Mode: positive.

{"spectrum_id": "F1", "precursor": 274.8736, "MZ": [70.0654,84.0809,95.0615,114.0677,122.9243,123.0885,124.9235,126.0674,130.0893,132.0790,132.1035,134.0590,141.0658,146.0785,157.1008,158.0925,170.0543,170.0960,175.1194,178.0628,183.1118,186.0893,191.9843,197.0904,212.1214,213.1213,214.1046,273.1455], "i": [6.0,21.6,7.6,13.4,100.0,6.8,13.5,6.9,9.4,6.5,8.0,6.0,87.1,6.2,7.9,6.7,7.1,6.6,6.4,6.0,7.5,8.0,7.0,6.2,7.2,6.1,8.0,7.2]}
Small ions: 70.0654 C4H8N+. RT = 18 s

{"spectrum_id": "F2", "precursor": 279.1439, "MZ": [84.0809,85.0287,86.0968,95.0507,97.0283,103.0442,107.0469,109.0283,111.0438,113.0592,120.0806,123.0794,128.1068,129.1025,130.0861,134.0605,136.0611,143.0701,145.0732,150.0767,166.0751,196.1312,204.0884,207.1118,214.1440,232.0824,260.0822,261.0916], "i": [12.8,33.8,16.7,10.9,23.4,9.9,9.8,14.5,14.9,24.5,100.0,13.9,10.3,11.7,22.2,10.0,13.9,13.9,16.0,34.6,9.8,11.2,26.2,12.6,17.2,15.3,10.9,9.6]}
Small ions: 120.0806 C8H10N+, 86.0968 C5H12N+, 85.0287 C4H5O2+, 84.0809 C5H10N+. Commonly read as 120.0806 (phenylalanine immonium), 86.0968 (leucine or isoleucine immonium), though other structures fit. RT = 34 s

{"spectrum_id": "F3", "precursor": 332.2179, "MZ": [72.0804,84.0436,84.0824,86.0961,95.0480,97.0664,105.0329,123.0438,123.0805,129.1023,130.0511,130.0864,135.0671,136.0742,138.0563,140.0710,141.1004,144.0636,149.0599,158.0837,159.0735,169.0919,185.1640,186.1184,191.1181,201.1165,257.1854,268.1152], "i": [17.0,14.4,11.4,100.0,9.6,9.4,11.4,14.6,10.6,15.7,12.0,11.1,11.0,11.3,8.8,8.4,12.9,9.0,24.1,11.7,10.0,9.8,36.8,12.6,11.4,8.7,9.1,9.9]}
Small ions: 86.0961 C5H12N+, 72.0804 C4H10N+. Commonly read as 86.0961 (leucine or isoleucine immonium), though other structures fit. Candidate ion formulas, none certain: C15H30N3O5+, score 0.11. RT = 50 s

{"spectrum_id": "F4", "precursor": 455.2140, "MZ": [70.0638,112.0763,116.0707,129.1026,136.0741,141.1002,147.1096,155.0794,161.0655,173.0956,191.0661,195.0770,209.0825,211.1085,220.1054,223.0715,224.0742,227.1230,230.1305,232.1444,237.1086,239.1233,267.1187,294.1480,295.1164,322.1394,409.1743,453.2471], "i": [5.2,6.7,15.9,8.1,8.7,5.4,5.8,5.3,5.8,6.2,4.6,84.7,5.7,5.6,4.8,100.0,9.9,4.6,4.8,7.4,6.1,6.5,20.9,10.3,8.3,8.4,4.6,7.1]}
Small ions: 116.0707 C5H10NO2+, 70.0638 C4H8N+. RT = 72 s

{"spectrum_id": "F5", "precursor": 360.2139, "MZ": [86.0967,114.0557,116.0686,126.0587,128.0668,129.0673,130.0639,136.0773,143.1033,144.0832,150.0935,152.1085,163.0766,164.1055,166.1223,167.0860,170.0804,182.1187,186.1131,194.0814,199.1802,200.1274,201.1333,218.1394,225.1292,307.1693,308.1723,309.1843], "i": [25.9,4.8,7.1,4.9,5.3,4.9,7.0,5.5,4.3,4.6,6.3,8.1,6.8,11.8,7.4,6.0,5.8,7.4,20.9,8.1,8.6,100.0,8.1,9.4,4.4,8.0,4.7,14.5], "label": ["C5H12N+","C5H8NO2+","","","","","C9H8N+","","","","","","C10H11O2+","C10H14NO+","C10H16NO+","C13H11+","C8H12NO3+","C10H16NO2+","C9H16NO3+","C10H12NO3+","C11H23N2O+","C10H18NO3+","","C10H20NO4+","","","",""]}
Ion formula probably C16H30N3O6+. This spectrum alone may not be enough to confirm it. RT = 82 s

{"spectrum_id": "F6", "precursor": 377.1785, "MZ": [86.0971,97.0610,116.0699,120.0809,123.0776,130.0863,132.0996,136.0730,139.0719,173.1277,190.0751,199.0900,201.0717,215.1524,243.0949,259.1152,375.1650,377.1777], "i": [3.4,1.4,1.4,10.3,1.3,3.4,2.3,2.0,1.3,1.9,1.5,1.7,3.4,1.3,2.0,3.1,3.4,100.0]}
Small ions: 120.0809 C8H10N+, 116.0699 C5H10NO2+, 86.0971 C5H12N+. Commonly read as 120.0809 (phenylalanine immonium), 86.0971 (leucine or isoleucine immonium), though other structures fit. RT = 83 s

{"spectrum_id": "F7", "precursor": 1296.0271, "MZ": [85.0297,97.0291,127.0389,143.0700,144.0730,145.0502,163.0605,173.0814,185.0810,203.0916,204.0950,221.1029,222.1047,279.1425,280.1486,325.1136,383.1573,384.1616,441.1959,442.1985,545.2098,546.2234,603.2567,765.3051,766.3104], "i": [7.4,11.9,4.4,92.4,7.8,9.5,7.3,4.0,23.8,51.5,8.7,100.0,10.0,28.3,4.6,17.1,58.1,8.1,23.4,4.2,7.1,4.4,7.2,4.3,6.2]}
Small ions: 97.0291 C5H5O2+, 85.0297 C4H5O2+. RT = 195 s

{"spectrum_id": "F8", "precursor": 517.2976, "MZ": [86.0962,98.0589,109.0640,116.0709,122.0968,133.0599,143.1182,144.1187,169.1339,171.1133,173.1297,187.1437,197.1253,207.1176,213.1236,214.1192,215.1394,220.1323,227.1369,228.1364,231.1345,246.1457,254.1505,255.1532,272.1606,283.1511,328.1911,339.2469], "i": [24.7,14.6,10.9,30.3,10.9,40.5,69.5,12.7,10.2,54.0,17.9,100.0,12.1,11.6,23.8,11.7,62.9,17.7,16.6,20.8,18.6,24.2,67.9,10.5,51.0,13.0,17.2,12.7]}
Small ions: 122.0968 C8H12N+, 116.0709 C5H10NO2+, 86.0962 C5H12N+. Commonly read as 86.0962 (leucine or isoleucine immonium), though other structures fit. RT = 198 s

{"spectrum_id": "F9", "precursor": 352.1869, "MZ": [84.0806,86.0973,93.0704,110.0737,116.0679,120.0803,123.0905,124.0391,136.0757,137.0789,138.0609,141.1032,157.1039,159.0850,182.0824,187.0757,192.1022,193.0981,195.1149,198.1232,201.1259,207.1099,225.0920,225.1615,263.1455,350.1515,350.1990], "i": [7.3,8.1,5.4,7.6,5.7,18.7,4.2,4.2,100.0,9.1,5.9,4.4,4.8,4.1,6.5,4.0,5.5,24.7,5.5,4.8,5.8,7.1,6.9,4.4,4.9,4.7,4.4], "label": ["C5H10N+","C5H12N+","C7H9+","","","C8H10N+","","C6H6NO2+","C8H10NO+","","","C7H13N2O+","","","C9H12NO3+","C12H11O2+","C11H14NO2+","C10H13N2O2+","C15H15+","C9H16N3O2+","","","C15H13O2+","C12H21N2O2+","","",""]}
C17H26N3O5+; most likely C17H25N3O5 as [M+H]+. No structure assigned. RT = 200 s.
Possible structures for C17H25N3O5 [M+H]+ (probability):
- Gly-Tyr-Leu, CC(C)CC(NC(=O)C(Cc1ccc(O)cc1)NC(=O)CN)C(=O)O 0.23
- Gly-Tyr-Ile, CCC(C)C(NC(=O)C(Cc1ccc(O)cc1)NC(=O)CN)C(=O)O 0.10
- Tyr-Ala-Val, CC(NC(=O)C(N)Cc1ccc(O)cc1)C(=O)NC(C(=O)O)C(C)C 0.05
- Tyr-Gly-Leu, CC(C)CC(NC(=O)CNC(=O)C(N)Cc1ccc(O)cc1)C(=O)O 0.04
- Tyr-Leu-Gly, CC(C)CC(NC(=O)C(N)Cc1ccc(O)cc1)C(=O)NCC(=O)O 0.04
- something else 0.54

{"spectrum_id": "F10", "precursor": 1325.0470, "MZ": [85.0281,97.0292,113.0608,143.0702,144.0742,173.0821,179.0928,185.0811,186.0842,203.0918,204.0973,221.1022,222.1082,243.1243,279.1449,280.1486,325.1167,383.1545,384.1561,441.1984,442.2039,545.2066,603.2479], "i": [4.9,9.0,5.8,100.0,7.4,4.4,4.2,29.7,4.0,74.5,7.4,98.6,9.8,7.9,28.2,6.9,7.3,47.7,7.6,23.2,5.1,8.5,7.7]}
Small ions: 113.0608 C6H9O2+, 97.0292 C5H5O2+. RT = 200 s

{"spectrum_id": "F11", "precursor": 366.2025, "MZ": [70.0660,84.0806,86.0967,101.0712,110.0714,116.0698,120.0819,126.0918,128.1070,129.1045,136.0755,137.0779,141.1051,147.1160,159.1130,160.0720,173.1287,175.1218,181.0819,187.1075,204.1347,207.1170,221.1035,221.1282,223.1577,226.1338,235.1296,349.1758], "i": [15.3,20.7,16.4,10.6,15.9,16.6,23.7,7.2,9.7,15.0,100.0,7.0,7.8,8.9,8.1,6.8,53.1,7.3,8.6,6.6,12.4,14.0,10.5,21.7,9.5,6.2,7.3,6.3], "label": ["C4H8N+","C5H10N+","C5H12N+","C4H9N2O+","C5H8N3+","C5H10NO2+","C8H10N+","C7H12NO+","C7H14NO+","","C8H10NO+","","","C11H15+","C7H15N2O2+","C5H10N3O3+","C8H17N2O2+","C11H15N2+","C5H13N2O5+","C8H15N2O3+","C8H18N3O3+","C16H15+","","C12H17N2O2+","","","C9H19N2O5+","C18H25N2O5+"]}
Ion formula probably C18H28N3O5+. RT = 202 s.
Possible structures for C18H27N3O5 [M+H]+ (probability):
- Tyr-Ala-Ile, CCC(C)C(NC(=O)C(C)NC(=O)C(N)Cc1ccc(O)cc1)C(=O)O 0.07
- Ala-Tyr-Ile, CCC(C)C(NC(=O)C(Cc1ccc(O)cc1)NC(=O)C(C)N)C(=O)O 0.04
- something else 0.89

{"spectrum_id": "F12", "precursor": 227.1282, "MZ": [79.0549,81.0703,91.0539,93.0690,95.0469,95.0837,100.9890,105.0696,107.0852,109.0645,117.0703,119.0849,121.1015,123.0808,123.1188,131.0862,133.1013,135.1173,137.0950,145.0183,145.1011,149.0961,151.1095,163.0288,163.1122,180.1011,181.0396,189.0435], "i": [15.4,14.2,23.3,24.0,7.5,13.6,10.5,31.0,16.9,29.6,18.9,20.8,100.0,22.6,9.5,21.2,25.6,34.2,10.2,15.3,34.0,31.9,15.9,15.1,30.8,11.3,8.5,11.1], "label": ["C6H7+","C6H9+","C7H7+","C7H9+","","","","C8H9+","C8H11+","C7H9O+","C9H9+","C9H11+","C9H13+","","","C10H11+","C10H13+","C10H15+","C9H13O+","","C11H13+","C10H13O+","","","C11H15O+","","",""]}
C12H19O4+; most likely C12H18O4 as [M+H]+. No structure assigned. RT = 215 s.
Possible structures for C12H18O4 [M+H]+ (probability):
- 12-hydroxyjasmonic acid, O=C(O)CC1CCC(=O)C1CC=CCCO 0.15
- 5-[4-(5-oxooxolan-2-yl)butyl]oxolan-2-one, O=C1CCC(CCCCC2CCC(=O)O2)O1 0.10
- 3-(2-oxo-1-oxaspiro[4.5]decan-4-yl)propanoic acid, O=C(O)CCC1CC(=O)OC12CCCCC2 0.03
- something else 0.72

{"spectrum_id": "F13", "precursor": 325.1761, "MZ": [83.0850,126.0911,136.0757,137.0595,137.0785,164.0705,165.0549,182.0812,183.0678,200.0932], "i": [35.2,75.7,100.0,25.7,8.8,68.1,26.2,43.7,6.2,4.2], "label": ["C6H11+","C7H12NO+","C8H10NO+","","","C9H10NO2+","C9H9O3+","C9H12NO3+","","C9H14NO4+"]}
Ion formula probably C16H25N2O5+. Another ion of the same compound would help confirm this. RT = 228 s

{"spectrum_id": "F14", "precursor": 736.4336, "MZ": [87.0437,89.0598,99.0438,111.0435,113.0604,125.0583,129.0551,131.0703,133.0855,134.0893,155.0708,173.0802,175.0962,177.1124,199.0958,217.1083,221.1359,239.1505,243.1242,261.1333,287.1463,305.1630,331.1754,349.1875,375.2023,719.4058,720.4098,736.4330], "i": [19.7,48.2,13.3,13.0,6.2,14.9,9.5,6.8,100.0,6.6,37.7,12.4,9.0,53.3,10.9,7.8,9.4,7.2,6.7,8.3,7.9,11.6,6.5,7.8,6.6,61.8,19.2,22.7], "label": ["C4H7O2+","C4H9O2+","C5H7O2+","C6H7O2+","C6H9O2+","C7H9O2+","C6H9O3+","C6H11O3+","C6H13O3+","","C8H11O3+","C8H13O4+","C8H15O4+","C8H17O4+","C10H15O4+","C10H17O5+","","C10H23O6+","C12H19O5+","C12H21O6+","C14H23O6+","","C16H27O7+","","C18H31O8+","C32H63O17+","","C32H66NO17+ precursor"]}
Ion formula probably C32H66NO17+. RT = 240 s

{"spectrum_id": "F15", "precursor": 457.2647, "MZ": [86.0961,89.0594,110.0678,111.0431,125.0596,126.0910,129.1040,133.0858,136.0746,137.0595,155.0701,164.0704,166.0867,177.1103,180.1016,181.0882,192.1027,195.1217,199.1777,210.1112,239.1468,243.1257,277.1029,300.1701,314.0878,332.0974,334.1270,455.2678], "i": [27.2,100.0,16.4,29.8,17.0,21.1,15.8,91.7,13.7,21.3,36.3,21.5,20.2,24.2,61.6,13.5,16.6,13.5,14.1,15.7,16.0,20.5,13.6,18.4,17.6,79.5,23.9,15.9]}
Small ions: 89.0594 C4H9O2+, 86.0961 C5H12N+. Commonly read as 89.0594 (polyethylene glycol unit), 86.0961 (leucine or isoleucine immonium), though other structures fit. RT = 241 s

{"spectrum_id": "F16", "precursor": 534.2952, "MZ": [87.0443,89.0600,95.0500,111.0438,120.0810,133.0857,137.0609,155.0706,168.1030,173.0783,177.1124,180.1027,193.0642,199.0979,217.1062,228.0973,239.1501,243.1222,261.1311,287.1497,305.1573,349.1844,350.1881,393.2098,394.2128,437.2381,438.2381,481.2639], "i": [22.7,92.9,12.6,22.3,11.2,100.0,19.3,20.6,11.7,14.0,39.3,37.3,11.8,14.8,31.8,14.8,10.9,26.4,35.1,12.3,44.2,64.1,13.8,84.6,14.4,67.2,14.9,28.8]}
Small ions: 120.0810 C8H10N+, 95.0500 C6H7O+, 89.0600 C4H9O2+, 87.0443 C4H7O2+. Commonly read as 89.0600 (polyethylene glycol unit), though other structures fit. RT = 247 s

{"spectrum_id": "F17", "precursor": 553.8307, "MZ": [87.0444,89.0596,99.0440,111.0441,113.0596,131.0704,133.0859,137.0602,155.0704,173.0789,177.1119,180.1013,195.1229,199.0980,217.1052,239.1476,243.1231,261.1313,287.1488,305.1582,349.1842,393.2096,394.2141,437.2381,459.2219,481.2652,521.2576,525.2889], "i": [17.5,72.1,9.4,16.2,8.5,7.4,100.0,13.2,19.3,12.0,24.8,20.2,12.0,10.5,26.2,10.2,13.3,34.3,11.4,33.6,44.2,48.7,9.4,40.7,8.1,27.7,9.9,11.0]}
Small ions: 89.0596 C4H9O2+, 87.0444 C4H7O2+. Commonly read as 89.0596 (polyethylene glycol unit), though other structures fit. RT = 249 s

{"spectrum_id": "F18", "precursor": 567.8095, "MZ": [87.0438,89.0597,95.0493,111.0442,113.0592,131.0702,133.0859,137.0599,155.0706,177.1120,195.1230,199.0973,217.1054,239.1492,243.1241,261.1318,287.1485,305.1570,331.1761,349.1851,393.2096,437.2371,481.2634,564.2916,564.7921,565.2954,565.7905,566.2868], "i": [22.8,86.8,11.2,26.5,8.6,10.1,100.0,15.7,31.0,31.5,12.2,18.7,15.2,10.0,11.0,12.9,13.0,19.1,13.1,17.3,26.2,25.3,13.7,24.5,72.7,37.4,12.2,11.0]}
Small ions: 89.0597 C4H9O2+, 87.0438 C4H7O2+. Commonly read as 89.0597 (polyethylene glycol unit), though other structures fit. RT = 249 s

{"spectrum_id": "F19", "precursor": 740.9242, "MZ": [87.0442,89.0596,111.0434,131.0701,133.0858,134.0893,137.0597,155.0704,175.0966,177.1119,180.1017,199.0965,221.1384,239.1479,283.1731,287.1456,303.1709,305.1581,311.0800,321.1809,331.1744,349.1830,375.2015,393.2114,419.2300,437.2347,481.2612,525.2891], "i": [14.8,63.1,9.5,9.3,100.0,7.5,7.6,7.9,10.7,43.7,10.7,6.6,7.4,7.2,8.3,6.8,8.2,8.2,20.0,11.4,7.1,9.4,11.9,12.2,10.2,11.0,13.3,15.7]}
Small ions: 89.0596 C4H9O2+, 87.0442 C4H7O2+. Commonly read as 89.0596 (polyethylene glycol unit), though other structures fit. RT = 262 s

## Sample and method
Organism: Homo sapiens
Mass spectrometer: maXis
This injection: extract: 90% ethanol, resuspended in 50% methanol; material: feces (swab extract); method: C18 RP-UHPLC, positive ESI, Bruker maXis Impact HD
Project: feeding study
